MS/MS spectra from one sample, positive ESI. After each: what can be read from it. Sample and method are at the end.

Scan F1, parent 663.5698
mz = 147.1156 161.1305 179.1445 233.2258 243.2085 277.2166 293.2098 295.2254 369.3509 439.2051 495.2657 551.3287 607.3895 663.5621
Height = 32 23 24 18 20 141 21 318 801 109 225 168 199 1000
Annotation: Ranked ion formulas (unconfirmed): C45H75O3+ 0.25. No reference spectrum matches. RT 9.5 min.

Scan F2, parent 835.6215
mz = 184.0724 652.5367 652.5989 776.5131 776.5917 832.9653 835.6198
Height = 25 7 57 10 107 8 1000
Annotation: Composition C51H88KO6+; not identified further. Another ion of the same compound would help confirm this. RT 9.5 min.

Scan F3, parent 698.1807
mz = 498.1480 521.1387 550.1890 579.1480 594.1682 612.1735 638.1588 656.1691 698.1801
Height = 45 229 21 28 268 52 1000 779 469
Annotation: Losses from the precursor: C2H2O to 656.1691, C2H4O2 to 638.1588. No confident formula. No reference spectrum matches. RT 9.5 min.

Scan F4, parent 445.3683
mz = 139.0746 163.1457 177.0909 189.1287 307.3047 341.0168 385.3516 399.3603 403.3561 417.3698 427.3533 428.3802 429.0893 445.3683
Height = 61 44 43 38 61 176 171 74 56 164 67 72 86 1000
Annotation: Best ion formula, uncertain: C29H49O3+. RT 9.8 min.

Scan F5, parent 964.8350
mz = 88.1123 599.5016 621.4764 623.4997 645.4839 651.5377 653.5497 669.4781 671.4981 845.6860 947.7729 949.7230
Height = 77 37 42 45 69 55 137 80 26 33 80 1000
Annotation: Best ion formula, uncertain: C62H110NO6+. This scan alone may not settle the call. RT 9.9 min.

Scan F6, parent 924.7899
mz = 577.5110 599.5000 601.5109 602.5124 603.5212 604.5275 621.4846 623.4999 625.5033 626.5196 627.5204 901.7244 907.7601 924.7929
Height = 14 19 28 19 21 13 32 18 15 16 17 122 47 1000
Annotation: Composition C59H104NO6+; not identified further. Class: Glycerolipids. The selected precursor is its M+2 isotope peak. RT 10.0 min.

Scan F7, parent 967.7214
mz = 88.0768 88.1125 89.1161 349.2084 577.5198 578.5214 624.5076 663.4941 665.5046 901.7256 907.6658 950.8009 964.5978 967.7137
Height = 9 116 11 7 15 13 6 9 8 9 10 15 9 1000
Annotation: Best ion formula, uncertain: C61H100KO6+. Another ion of the same compound would help confirm this. RT 10.2 min.

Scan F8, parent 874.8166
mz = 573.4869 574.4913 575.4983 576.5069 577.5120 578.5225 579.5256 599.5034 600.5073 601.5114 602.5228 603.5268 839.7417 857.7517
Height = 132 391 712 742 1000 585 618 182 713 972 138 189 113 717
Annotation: Best ion formula, uncertain: C56H108NO5+. RT 10.3 min.

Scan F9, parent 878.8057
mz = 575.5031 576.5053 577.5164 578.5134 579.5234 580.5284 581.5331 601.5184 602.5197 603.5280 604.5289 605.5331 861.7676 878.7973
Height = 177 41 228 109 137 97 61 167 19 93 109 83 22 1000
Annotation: Best ion formula, uncertain: C55H106NO6+. The selected precursor is its M+2 isotope peak. RT 10.4 min.

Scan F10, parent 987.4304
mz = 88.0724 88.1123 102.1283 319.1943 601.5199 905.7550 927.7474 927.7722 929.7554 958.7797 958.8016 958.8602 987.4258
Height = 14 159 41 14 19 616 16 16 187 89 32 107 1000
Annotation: Low-mass fragments fit 102.1283 C6H16N+, 88.1123 C5H14N+. No confident formula. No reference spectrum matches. RT 10.5 min.

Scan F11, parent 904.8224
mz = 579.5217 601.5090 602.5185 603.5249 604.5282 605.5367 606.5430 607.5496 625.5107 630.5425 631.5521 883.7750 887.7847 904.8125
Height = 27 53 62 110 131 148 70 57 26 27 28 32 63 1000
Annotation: Best ion formula, uncertain: C57H108NO6+. Class: Glycerolipids. The selected precursor is its M+2 isotope peak. RT 10.5 min.

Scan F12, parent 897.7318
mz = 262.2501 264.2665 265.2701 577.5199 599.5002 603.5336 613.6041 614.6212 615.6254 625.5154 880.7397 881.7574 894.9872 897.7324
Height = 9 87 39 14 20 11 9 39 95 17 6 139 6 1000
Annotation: Composition C55H102KO6+; not identified further. Another ion of the same compound would help confirm this. RT 10.6 min.

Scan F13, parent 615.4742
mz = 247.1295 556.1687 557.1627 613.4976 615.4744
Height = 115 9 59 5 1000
ann = [C10H19N2O5+] - - - [C37H63N2O5+ precursor]
Annotation: Best ion formula, uncertain: C37H63N2O5+. RT 12.1 min.
Ranked candidates for C37H62N2O5 [M+H]+: CC(C)CCCC(C)C1CCC2C3CC=C4CC(OC(=O)CCC(=O)NC(CCCCN)C(=O)O)CCC4(C)C3CCC12C, p=0.33 | something else, p=0.67

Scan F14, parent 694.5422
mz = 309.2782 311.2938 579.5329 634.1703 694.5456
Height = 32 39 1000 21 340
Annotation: Composition C37H77NO8P+; not identified further. RT 12.2 min.

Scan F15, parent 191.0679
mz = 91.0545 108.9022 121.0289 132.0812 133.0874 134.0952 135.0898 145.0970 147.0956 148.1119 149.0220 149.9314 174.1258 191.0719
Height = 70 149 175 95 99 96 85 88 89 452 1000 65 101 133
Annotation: Low-mass fragments fit 91.0545 C7H7+. No confident formula. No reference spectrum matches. RT 12.3 min.

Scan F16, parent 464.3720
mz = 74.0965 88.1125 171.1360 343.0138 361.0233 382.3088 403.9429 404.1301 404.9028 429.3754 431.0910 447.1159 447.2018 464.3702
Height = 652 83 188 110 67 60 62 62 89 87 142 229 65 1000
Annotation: Best ion formula, uncertain: C28H50NO4+. This scan alone may not settle the call. RT 12.3 min.

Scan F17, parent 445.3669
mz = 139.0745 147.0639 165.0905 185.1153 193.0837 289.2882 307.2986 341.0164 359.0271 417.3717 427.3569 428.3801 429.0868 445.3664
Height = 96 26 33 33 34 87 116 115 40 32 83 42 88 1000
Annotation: Likely siloxane background ion. This scan alone may not settle the call. RT 12.4 min.

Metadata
Organism: Homo sapiens
Preparation in this study: Serum lipid extraction.
Study design: Serum lipidomics of patients with secondary progressive multiple sclerosis (SPMS) compared with benign multiple sclerosis (BMS). The aim is to find lipid biomarkers that distinguish SPMS from BMS. Pooled plasma, lipid standards and experiment pool runs serve as controls.
Sample: method: LC-QTOF positive mode; material: serum; clinical group: secondary progressive multiple sclerosis
Project: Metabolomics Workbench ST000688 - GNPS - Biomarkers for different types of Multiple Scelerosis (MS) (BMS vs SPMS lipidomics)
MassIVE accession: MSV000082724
